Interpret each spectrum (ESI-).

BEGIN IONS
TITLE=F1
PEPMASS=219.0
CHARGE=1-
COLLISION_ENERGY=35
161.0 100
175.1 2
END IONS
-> Ion formula probably C8H5Cl2O3-. tR 46.9 min.

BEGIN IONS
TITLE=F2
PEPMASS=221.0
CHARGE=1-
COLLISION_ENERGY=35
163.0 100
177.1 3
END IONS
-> Ion formula probably C8H5Cl2O3-. The selected precursor is its M+2 isotope peak. tR 46.9 min.

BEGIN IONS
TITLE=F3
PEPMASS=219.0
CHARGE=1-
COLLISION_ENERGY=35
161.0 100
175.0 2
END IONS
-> Ion formula probably C8H5Cl2O3-. tR 46.9 min.

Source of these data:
Listed for the study as a whole: Jatropha curcas, blank sample
Instrument: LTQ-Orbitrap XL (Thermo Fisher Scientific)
Sample: tissue: fruit; dev stage: stage 4; isolate: KDRI2022_SE15_JC0004
Data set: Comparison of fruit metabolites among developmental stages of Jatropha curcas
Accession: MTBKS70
